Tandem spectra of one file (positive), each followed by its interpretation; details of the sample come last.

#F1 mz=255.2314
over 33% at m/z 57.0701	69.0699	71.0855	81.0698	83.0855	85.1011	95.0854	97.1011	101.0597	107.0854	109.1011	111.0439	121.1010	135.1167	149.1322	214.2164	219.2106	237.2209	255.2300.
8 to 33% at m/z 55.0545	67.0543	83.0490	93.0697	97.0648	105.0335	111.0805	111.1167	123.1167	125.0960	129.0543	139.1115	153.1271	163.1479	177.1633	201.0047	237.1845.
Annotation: Composition C16H31O2+; not identified further. Class: Fatty Acyls. Estimated probability 1.00. Retention time: 401 s.
Peak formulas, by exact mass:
55.0545 = C4H7+
57.0701 = C4H9+
67.0543 = C5H7+
69.0699 = C5H9+
71.0855 = C5H11+
81.0698 = C6H9+
83.0490 = C5H7O+
83.0855 = C6H11+
85.1011 = C6H13+
93.0697 = C7H9+
95.0854 = C7H11+
97.0648 = C6H9O+
97.1011 = C7H13+
101.0597 = C5H9O2+
107.0854 = C8H11+
109.1011 = C8H13+
111.0805 = C7H11O+
111.1167 = C8H15+
121.1010 = C9H13+
123.1167 = C9H15+
125.0960 = C8H13O+
135.1167 = C10H15+
139.1115 = C9H15O+
153.1271 = C10H17O+
177.1633 = C13H21+
219.2106 = C16H27+
237.2209 = C16H29O+
255.2300 = C16H31O2+ precursor

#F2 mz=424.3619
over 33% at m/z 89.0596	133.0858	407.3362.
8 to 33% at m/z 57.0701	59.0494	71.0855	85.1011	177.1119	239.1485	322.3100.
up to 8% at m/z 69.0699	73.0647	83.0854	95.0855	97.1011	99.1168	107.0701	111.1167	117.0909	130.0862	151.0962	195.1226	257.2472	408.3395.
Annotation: [M+NH4]+ of C22H46O6; a weak lead is Laureth-5, CCCCCCCCCCCCOCCOCCOCCOCCOCCO or something close to it. Class: Organooxygen compounds. Estimated probability 0.68. Retention time: 402 s.
Peak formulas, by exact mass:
57.0701 = C4H9+
59.0494 = C3H7O+
69.0699 = C5H9+
71.0855 = C5H11+
73.0647 = C4H9O+
85.1011 = C6H13+
97.1011 = C7H13+
117.0909 = C6H13O2+
151.0962 = C6H15O4+
239.1485 = C10H23O6+
322.3100 = C21H40NO+
407.3362 = C22H47O6+
Structure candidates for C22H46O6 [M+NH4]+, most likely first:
0.68 Laureth-5, CCCCCCCCCCCCOCCOCCOCCOCCOCCO
0.07 CCCCCC(C)CCCCCOCCOCCOCCOCCOCCO
0.06 CCCCCCCCC(C)CCOCCOCCOCCOCCOCCO
0.03 CCCCCCC(C)CCCCOCCOCCOCCOCCOCCO
0.16 other

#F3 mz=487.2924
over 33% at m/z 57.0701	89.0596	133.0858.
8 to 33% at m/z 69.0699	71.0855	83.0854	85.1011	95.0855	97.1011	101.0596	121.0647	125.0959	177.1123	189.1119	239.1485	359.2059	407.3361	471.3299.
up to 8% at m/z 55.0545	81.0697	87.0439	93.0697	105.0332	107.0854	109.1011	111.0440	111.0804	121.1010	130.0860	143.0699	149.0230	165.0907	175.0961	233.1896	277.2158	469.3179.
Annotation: Best ion formula, uncertain: C22H47O9S+. Estimated probability 0.67. Retention time: 403 s.
Peak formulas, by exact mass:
55.0545 = C4H7+
57.0701 = C4H9+
69.0699 = C5H9+
71.0855 = C5H11+
81.0697 = C6H9+
83.0854 = C6H11+
85.1011 = C6H13+
87.0439 = C4H7O2+
89.0596 = C4H9O2+
93.0697 = C7H9+
95.0855 = C7H11+
97.1011 = C7H13+
101.0596 = C5H9O2+
105.0332 = C7H5O+
107.0854 = C8H11+
109.1011 = C8H13+
111.0440 = C6H7O2+
111.0804 = C7H11O+
121.0647 = C8H9O+
121.1010 = C9H13+
125.0959 = C8H13O+
133.0858 = C6H13O3+
143.0699 = C7H11O3+
149.0230 = C8H5O3+
165.0907 = C10H13O2+
175.0961 = C8H15O4+
177.1123 = C8H17O4+
189.1119 = C9H17O4+
233.1896 = C16H25O+
239.1485 = C10H23O6+
407.3361 = C22H47O6+
Structure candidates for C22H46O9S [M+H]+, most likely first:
0.38 C12-alkyl-5-ethoxy-sulfate, CCCCCCCCCCCCOCCOCCOCCOCCOCCOS(=O)(=O)O
0.62 other

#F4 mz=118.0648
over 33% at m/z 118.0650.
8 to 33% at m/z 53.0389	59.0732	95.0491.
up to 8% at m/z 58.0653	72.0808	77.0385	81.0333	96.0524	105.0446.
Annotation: Best ion formula, uncertain: C8H8N+. Retention time: 403 s.

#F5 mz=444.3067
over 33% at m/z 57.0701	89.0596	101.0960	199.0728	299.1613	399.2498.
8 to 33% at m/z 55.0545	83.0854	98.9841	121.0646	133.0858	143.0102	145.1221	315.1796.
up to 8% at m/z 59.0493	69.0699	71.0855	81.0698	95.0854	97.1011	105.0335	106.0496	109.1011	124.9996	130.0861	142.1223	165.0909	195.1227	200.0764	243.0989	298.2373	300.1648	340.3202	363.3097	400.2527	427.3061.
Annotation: Ion C20H47NO7P+, likely [M+NH4]+ of C20H43O7P; structure open. Estimated probability 0.84. Retention time: 403 s.
Peak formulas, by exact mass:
55.0545 = C4H7+
57.0701 = C4H9+
59.0493 = C3H7O+
71.0855 = C5H11+
81.0698 = C6H9+
83.0854 = C6H11+
89.0596 = C4H9O2+
95.0854 = C7H11+
97.1011 = C7H13+
98.9841 = H4O4P+
101.0960 = C6H13O+
105.0335 = C7H5O+
109.1011 = C8H13+
121.0646 = C8H9O+
124.9996 = C2H6O4P+
133.0858 = C6H13O3+
143.0102 = C2H8O5P+
145.1221 = C8H17O2+
165.0909 = C10H13O2+
199.0728 = C6H16O5P+
299.1613 = C12H28O6P+
399.2498 = C18H40O7P+

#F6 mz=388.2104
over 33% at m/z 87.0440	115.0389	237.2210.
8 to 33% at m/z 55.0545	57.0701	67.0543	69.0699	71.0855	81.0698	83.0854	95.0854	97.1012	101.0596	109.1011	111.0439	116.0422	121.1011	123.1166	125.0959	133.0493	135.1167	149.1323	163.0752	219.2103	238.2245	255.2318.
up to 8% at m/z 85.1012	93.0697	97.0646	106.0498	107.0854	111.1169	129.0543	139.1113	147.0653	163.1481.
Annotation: Composition C22H30NO5+; not identified further. This scan alone may not settle the call. Estimated probability 0.93. Retention time: 404 s.
Peak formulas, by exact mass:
55.0545 = C4H7+
57.0701 = C4H9+
67.0543 = C5H7+
69.0699 = C5H9+
71.0855 = C5H11+
81.0698 = C6H9+
83.0854 = C6H11+
85.1012 = C6H13+
87.0440 = C4H7O2+
93.0697 = C7H9+
95.0854 = C7H11+
97.0646 = C6H9O+
97.1012 = C7H13+
101.0596 = C5H9O2+
107.0854 = C8H11+
109.1011 = C8H13+
111.0439 = C6H7O2+
111.1169 = C8H15+
115.0389 = C5H7O3+
121.1011 = C9H13+
123.1166 = C9H15+
125.0959 = C8H13O+
129.0543 = C6H9O3+
133.0493 = C5H9O4+
135.1167 = C10H15+
139.1113 = C9H15O+
147.0653 = C6H11O4+
149.1323 = C11H17+
163.0752 = C10H11O2+
163.1481 = C12H19+
219.2103 = C16H27+

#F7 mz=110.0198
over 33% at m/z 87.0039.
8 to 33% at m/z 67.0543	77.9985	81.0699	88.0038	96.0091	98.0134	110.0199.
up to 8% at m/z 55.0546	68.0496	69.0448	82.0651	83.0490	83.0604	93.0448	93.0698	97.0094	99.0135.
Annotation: No confident match or formula. Retention time: 404 s.

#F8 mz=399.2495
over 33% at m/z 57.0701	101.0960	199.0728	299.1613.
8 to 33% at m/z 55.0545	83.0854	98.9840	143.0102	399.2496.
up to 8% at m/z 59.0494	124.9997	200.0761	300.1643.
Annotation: Likely Tri(butoxyethyl)phosphate, CCCCOCCOP(=O)(OCCOCCCC)OCCOCCCC (C18H39O7P, [M+H]+). Class: Organic phosphoric acids and derivatives. Estimated probability 0.80. Retention time: 405 s.
Peak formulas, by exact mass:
55.0545 = C4H7+
57.0701 = C4H9+ (piece *CCCC)
59.0494 = C3H7O+
83.0854 = C6H11+
98.9840 = H4O4P+
101.0960 = C6H13O+ (piece *CCOCCCC)
124.9997 = C2H6O4P+
143.0102 = C2H8O5P+
199.0728 = C6H16O5P+
299.1613 = C12H28O6P+ (piece *OP(=O)(OCCOCCCC)OCCOCCCC)
399.2496 = C18H40O7P+ precursor
Structure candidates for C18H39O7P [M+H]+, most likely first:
0.80 Tri(butoxyethyl)phosphate, CCCCOCCOP(=O)(OCCOCCCC)OCCOCCCC
0.20 other

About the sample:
Source given for the study: built environment
MS platform: Q Exactive
Study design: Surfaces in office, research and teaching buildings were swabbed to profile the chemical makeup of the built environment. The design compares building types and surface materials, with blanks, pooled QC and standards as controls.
Extract: 50% ethanol
Method: C18 positive ESI Q Exactive Plus
Setting: research building
Surface location: stair_handrail
Material: metal surface swab
Title: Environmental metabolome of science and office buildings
